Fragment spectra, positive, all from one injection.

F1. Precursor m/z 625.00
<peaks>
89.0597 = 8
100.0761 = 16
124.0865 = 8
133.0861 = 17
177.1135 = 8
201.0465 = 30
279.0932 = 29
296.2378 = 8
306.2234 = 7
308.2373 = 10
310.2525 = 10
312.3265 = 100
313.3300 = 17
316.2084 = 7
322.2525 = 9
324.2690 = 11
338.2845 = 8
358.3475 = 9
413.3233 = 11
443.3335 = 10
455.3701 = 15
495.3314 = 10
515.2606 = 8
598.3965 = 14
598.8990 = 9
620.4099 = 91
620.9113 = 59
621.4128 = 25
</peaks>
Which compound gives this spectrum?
Reads as siloxane background ion. A better scan would help confirm this. RT = 12.8 min

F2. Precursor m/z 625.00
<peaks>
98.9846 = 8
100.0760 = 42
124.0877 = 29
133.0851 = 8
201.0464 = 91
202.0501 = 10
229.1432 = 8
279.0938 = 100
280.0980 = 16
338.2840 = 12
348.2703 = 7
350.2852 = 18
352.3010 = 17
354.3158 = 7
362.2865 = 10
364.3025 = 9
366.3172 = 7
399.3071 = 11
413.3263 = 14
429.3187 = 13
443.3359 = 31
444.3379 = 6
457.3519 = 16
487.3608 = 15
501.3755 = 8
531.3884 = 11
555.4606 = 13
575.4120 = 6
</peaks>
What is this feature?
Reads as siloxane background ion. A better scan would help confirm this. RT = 14.1 min

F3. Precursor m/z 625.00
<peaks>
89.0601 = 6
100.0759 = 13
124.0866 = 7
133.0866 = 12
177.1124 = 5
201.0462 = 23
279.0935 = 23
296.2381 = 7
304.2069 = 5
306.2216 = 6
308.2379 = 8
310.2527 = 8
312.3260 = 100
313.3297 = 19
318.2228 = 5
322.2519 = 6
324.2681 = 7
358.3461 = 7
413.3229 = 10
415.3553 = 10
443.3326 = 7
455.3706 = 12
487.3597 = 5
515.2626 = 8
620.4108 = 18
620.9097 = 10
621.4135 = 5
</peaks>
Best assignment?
Reads as siloxane background ion. A better scan would help confirm this. RT = 12.8 min

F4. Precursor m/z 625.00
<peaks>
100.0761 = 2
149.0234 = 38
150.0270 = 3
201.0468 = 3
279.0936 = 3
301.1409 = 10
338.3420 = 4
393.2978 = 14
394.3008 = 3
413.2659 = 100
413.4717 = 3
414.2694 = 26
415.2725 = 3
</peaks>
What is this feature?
Reads as siloxane background ion. A better scan would help confirm this. RT = 12.8 min

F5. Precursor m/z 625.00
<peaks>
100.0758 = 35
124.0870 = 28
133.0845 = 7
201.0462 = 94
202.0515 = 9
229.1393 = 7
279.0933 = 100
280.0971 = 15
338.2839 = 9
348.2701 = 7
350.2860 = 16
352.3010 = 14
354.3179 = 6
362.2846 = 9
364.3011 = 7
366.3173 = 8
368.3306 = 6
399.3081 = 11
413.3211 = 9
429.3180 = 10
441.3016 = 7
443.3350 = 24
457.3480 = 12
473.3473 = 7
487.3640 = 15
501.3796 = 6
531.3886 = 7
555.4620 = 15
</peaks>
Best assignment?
Reads as siloxane background ion. A better scan would help confirm this. RT = 14.1 min

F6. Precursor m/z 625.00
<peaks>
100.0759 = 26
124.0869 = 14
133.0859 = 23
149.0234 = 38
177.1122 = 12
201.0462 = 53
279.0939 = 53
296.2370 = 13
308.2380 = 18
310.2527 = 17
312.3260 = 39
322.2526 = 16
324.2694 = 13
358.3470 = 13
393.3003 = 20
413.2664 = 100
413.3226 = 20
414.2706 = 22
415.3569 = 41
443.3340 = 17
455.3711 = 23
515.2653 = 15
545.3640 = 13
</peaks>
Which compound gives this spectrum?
Reads as siloxane background ion. A better scan would help confirm this. RT = 12.8 min

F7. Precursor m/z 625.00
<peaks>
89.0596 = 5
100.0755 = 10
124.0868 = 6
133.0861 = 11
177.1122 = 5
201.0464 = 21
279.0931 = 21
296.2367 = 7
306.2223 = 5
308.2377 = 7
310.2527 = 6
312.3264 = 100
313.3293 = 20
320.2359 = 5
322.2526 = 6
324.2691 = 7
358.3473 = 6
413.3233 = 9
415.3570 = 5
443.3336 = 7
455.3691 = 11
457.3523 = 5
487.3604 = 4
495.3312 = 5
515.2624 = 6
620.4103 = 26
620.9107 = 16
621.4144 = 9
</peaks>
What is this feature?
Reads as siloxane background ion. A better scan would help confirm this. RT = 12.8 min

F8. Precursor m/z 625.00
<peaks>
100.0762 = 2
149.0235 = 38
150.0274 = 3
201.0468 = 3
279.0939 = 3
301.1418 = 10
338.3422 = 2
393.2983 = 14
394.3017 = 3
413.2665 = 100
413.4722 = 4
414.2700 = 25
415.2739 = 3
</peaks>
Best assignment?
Reads as siloxane background ion. A better scan would help confirm this. RT = 12.8 min

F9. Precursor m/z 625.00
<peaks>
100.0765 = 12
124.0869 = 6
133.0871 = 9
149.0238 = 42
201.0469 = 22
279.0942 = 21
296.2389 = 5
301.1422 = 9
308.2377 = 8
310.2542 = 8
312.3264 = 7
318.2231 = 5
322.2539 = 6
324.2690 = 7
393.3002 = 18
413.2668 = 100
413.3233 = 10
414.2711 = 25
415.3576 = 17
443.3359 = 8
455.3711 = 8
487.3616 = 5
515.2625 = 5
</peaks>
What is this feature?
Reads as siloxane background ion. A better scan would help confirm this. RT = 12.8 min

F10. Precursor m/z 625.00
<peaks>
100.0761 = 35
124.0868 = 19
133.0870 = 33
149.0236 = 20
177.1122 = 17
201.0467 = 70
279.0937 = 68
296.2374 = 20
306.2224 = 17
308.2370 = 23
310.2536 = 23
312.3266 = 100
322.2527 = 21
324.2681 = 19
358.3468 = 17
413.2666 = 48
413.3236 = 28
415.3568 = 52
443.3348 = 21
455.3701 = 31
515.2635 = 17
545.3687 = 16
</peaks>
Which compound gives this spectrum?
Reads as siloxane background ion. A better scan would help confirm this. RT = 12.8 min

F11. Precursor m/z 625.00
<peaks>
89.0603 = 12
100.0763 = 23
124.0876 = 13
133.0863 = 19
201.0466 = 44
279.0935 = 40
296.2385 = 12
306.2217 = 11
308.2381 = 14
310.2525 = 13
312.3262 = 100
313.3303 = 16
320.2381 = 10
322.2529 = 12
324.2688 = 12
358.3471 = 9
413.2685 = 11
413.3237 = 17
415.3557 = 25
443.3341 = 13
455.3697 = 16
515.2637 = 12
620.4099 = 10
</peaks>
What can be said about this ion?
Reads as siloxane background ion. A better scan would help confirm this. RT = 12.8 min

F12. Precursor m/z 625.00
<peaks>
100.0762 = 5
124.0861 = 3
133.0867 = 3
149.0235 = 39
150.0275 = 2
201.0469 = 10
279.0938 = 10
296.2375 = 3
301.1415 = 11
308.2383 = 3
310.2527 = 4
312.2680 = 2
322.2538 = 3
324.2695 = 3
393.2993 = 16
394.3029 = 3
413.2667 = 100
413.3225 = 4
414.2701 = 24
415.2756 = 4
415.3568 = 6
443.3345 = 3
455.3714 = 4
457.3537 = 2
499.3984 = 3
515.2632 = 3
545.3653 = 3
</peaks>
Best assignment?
Reads as siloxane background ion. A better scan would help confirm this. RT = 12.8 min

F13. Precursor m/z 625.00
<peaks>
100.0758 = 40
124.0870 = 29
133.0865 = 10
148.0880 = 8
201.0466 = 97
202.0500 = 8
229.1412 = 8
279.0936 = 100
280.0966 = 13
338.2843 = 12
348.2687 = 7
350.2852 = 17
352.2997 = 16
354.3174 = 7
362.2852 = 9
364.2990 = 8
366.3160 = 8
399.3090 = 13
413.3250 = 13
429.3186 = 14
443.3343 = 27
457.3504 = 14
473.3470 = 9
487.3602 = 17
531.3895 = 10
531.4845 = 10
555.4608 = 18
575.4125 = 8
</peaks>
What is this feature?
Reads as siloxane background ion. A better scan would help confirm this. RT = 14.1 min

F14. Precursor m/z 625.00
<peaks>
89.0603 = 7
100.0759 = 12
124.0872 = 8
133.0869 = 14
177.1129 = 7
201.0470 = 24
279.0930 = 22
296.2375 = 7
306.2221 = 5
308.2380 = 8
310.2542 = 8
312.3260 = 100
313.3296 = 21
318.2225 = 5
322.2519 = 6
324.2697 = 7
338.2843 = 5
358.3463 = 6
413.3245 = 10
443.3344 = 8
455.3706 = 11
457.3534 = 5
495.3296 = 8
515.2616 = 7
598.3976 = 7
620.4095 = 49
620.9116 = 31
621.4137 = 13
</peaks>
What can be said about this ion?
Reads as siloxane background ion. A better scan would help confirm this. RT = 12.8 min

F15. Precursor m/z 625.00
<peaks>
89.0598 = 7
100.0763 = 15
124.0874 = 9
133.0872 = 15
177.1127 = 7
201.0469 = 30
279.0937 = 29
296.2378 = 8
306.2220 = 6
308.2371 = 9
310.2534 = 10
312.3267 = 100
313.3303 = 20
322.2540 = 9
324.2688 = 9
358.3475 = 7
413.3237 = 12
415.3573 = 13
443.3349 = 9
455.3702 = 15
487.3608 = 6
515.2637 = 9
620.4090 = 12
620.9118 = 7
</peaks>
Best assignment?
Reads as siloxane background ion. A better scan would help confirm this. RT = 12.8 min

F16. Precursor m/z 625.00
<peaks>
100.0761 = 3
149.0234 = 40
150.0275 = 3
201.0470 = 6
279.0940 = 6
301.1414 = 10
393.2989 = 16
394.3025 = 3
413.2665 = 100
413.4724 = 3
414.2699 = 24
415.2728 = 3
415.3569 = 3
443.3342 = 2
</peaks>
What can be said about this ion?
Reads as siloxane background ion. A better scan would help confirm this. RT = 12.8 min

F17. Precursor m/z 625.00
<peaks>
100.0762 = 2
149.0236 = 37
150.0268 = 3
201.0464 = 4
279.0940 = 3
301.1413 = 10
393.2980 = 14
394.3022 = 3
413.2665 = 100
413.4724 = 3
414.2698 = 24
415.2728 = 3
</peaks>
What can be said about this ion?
Reads as siloxane background ion. A better scan would help confirm this. RT = 12.8 min

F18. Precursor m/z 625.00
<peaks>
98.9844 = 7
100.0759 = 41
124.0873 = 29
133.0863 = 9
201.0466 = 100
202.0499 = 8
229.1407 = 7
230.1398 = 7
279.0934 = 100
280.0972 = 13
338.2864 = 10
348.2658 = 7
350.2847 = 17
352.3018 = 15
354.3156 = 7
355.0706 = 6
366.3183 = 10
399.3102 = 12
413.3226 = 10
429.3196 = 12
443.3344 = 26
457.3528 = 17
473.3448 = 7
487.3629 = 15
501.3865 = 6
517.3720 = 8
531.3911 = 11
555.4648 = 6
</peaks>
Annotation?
Reads as siloxane background ion. A better scan would help confirm this. RT = 14.1 min

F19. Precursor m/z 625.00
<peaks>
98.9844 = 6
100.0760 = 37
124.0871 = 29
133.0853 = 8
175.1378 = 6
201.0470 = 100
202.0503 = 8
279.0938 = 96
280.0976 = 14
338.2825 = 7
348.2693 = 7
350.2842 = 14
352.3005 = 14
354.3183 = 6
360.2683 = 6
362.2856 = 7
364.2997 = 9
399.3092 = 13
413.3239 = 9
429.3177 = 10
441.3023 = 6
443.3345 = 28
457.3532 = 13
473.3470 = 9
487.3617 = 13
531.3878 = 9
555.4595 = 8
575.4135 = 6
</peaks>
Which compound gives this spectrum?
Reads as siloxane background ion. A better scan would help confirm this. RT = 14.1 min

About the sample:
Source given for the study: cover crops
Setting: hydroponic
Method: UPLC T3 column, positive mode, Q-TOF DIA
Material: root exudate
Title: CoverCrop RootExudates LCMS/MS DIA
MassIVE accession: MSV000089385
